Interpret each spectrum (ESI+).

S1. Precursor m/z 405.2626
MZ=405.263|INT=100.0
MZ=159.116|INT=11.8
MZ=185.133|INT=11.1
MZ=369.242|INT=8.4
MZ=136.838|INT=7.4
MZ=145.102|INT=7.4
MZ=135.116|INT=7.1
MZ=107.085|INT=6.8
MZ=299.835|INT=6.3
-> Tentative composition C24H37O5+. Estimated probability 0.88. Elutes at 5.2 min.
Annotated peaks: 405.263: precursor; 369.242: C24H33O3+ loss of 2 H2O; 159.116: C12H15+; 145.102: C11H13+; 135.116: C10H15+; 107.085: C8H11+
Ranked candidates for C24H36O5 [M+H]+: CC1(O)CCC2(C)C(CCC3C2CC(O)C2(C)C(C4=CC(=O)OC4)CCC32O)C1 (0.17); CCC(C)(C)C(=O)OC1CCC=C2C=CC(C)C(CCC3CC(O)CC(=O)O3)C21 (0.13); C=C1C=C(C2CCC3(O)C4CCC5(O)CC(O)CC(CO)C5C4CCC23C)CO1 (0.07); not listed (0.63)

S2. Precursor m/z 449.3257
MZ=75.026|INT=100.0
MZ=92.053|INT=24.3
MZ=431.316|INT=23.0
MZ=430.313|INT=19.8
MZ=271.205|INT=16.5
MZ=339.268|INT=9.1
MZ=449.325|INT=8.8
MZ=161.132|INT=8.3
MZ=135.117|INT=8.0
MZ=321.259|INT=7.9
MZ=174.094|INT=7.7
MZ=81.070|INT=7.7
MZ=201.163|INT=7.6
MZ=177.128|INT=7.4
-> Tentative composition C27H45O5+. This ion alone may not settle the call. Some main peaks are unassigned, so the spectrum may be mixed. Elutes at 5.3 min.

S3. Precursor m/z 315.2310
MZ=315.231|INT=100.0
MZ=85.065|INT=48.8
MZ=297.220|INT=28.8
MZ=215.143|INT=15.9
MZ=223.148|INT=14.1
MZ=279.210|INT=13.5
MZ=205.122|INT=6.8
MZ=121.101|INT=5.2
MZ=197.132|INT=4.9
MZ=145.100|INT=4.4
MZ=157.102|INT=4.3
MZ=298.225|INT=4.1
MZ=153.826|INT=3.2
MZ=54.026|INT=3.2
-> Ion formula C21H31O2+; adduct and structure open. Likely class: Steroids and steroid derivatives. Estimated probability 1.00. Elutes at 5.3 min.
Annotated peaks: 315.231: precursor; 279.210: C21H27+ loss of 2 H2O; 215.143: C15H19O+; 205.122: C13H17O2+; 197.132: C15H17+; 157.102: C12H13+; 145.100: C11H13+; 121.101: C9H13+; 85.065: C5H9O+
Ranked candidates: Alfaxalone, CC(=O)C1CCC2C3CCC4CC(O)CCC4(C)C3C(=O)CC12C as [M+H-H2O]+ (0.30); 7-Dehydropregnenolone, CC(=O)C1CCC2C3=CC=C4CC(O)CCC4(C)C3CCC12C as [M+H]+ (0.25); not listed (0.45)

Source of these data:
Organism: Rattus
Instrument: Q Exactive
Study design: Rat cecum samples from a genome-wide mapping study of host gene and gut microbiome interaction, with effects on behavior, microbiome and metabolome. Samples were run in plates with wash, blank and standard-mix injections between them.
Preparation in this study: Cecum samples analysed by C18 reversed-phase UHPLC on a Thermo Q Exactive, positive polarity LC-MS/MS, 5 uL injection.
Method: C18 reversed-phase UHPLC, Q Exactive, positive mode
Material: cecum
Data set: SEED - Rat Cecum
Keywords: SEED, CMI, rat, cecum
Repository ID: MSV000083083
